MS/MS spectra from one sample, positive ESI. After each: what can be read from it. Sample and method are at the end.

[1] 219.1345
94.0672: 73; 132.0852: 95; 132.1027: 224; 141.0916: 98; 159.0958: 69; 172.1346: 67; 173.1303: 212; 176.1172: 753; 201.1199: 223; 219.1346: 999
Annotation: The ion is C9H19N2O4+. This scan alone may not settle the call. Elutes at 0.8 min.

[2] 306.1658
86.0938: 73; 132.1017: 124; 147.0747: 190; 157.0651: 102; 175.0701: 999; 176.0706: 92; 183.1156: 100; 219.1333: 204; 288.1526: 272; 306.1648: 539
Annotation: Likely formula C12H23N3O6 ([M+H]+, ion C12H24N3O6+). This scan alone may not settle the call. Elutes at 0.8 min.
Annotated peaks: 306.1648 C12H24N3O6+ (precursor) | 288.1526 C12H22N3O5+ (loss of H2O) | 219.1333 C9H19N2O4+ (loss of C3H5NO2) | 175.0701 C6H11N2O4+ | 157.0651 C11H9O+ | 132.1017 C6H14NO2+
Structure candidates for C12H23N3O6 [M+H]+, most likely first: Ser-Ser-Leu, CC(C)CC(NC(=O)C(CO)NC(=O)C(N)CO)C(=O)O, p=13% | Ser-Ser-Ile, CCC(C)C(NC(=O)C(CO)NC(=O)C(N)CO)C(=O)O, p=8% | Leu-Ser-Ser, CC(C)CC(N)C(=O)NC(CO)C(=O)NC(CO)C(=O)O, p=4% | Ser-Leu-Ser, CC(C)CC(NC(=O)C(N)CO)C(=O)NC(CO)C(=O)O, p=3% | other, p=72%

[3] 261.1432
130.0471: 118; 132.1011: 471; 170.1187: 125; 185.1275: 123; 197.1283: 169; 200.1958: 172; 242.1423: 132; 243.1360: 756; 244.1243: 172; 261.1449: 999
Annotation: Best ion formula, uncertain: C11H21N2O5+. This scan alone may not settle the call. Elutes at 0.8 min.

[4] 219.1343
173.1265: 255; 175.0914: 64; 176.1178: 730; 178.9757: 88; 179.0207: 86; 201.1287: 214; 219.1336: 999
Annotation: Best ion formula, uncertain: C9H19N2O4+. This scan alone may not settle the call. Elutes at 0.8 min.

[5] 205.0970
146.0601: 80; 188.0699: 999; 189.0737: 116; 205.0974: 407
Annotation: [M+H]+ of C11H12N2O2, probably Tryptophan, NC(Cc1c[nH]c2ccccc12)C(=O)O. Likely class: Indoles and derivatives. Elutes at 0.8 min.
Annotated peaks: 205.0974 C11H13N2O2+ (precursor) | 188.0699 C11H10NO2+ (loss of NH3) | 146.0601 C9H8NO+ (loss of C2H5NO)
Structure candidates for C11H12N2O2 [M+H]+, most likely first: Tryptophan, NC(Cc1c[nH]c2ccccc12)C(=O)O, p=78% | other, p=22%

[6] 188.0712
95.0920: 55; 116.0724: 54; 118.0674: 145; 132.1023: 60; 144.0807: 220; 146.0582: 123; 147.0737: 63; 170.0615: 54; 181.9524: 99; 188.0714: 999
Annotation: The ion is C11H10NO2+. Elutes at 0.8 min.

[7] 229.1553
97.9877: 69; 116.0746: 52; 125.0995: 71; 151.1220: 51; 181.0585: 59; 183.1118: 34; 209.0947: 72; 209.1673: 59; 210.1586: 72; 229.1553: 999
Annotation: The ion is C11H21N2O3+. This scan alone may not settle the call. Elutes at 0.8 min.

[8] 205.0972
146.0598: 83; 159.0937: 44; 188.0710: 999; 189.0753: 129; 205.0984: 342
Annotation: [M+H]+ of C11H12N2O2, probably Tryptophan, NC(Cc1c[nH]c2ccccc12)C(=O)O. Likely class: Indoles and derivatives. Elutes at 0.8 min.
Annotated peaks: 205.0984 C11H13N2O2+ (precursor) | 188.0710 C11H10NO2+ (loss of NH3) | 146.0598 C9H8NO+ (loss of C2H5NO)
Structure candidates for C11H12N2O2 [M+H]+, most likely first: Tryptophan, NC(Cc1c[nH]c2ccccc12)C(=O)O, p=78% | other, p=22%

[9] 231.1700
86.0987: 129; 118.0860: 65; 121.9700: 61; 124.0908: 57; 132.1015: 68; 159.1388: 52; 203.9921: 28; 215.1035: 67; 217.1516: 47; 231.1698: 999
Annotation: Best ion formula, uncertain: C11H23N2O3+. Elutes at 0.9 min.

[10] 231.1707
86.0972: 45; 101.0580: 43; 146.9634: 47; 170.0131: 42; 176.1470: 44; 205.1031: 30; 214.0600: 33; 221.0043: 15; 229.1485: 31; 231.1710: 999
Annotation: Best ion formula, uncertain: C11H23N2O3+. This scan alone may not settle the call. Elutes at 0.9 min.

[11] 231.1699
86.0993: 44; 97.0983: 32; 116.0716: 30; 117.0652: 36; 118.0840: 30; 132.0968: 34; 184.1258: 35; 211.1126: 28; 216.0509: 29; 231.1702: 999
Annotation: The ion is C11H23N2O3+. This scan alone may not settle the call. Elutes at 0.9 min.

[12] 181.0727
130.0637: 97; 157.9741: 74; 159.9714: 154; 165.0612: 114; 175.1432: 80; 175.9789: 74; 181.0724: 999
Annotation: Best ion formula, uncertain: C7H9N4O2+. This scan alone may not settle the call. Elutes at 1.0 min.

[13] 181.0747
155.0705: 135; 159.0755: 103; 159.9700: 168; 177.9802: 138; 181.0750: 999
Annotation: Likely inorganic or metal-containing ion. This scan alone may not settle the call. Elutes at 1.0 min.

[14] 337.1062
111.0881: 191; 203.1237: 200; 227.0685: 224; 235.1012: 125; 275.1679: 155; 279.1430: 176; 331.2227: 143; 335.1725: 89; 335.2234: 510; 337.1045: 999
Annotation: Best ion formula, uncertain: C18H18NaO5+. This ion alone may not settle the call. Some main peaks are unassigned, so the spectrum may be mixed. Elutes at 1.0 min.

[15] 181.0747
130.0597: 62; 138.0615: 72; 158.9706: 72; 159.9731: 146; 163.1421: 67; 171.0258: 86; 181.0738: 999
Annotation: Likely inorganic or metal-containing ion. This scan alone may not settle the call. Elutes at 1.0 min.

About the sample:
Organism or sample type: Homo sapiens
Mass spectrometer: maXis
Preparation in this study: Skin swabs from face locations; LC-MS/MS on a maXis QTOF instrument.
Material: facial skin swab
Time: day 14, 0 hours after use
Treatment: Colgate facial cleanser
Dataset: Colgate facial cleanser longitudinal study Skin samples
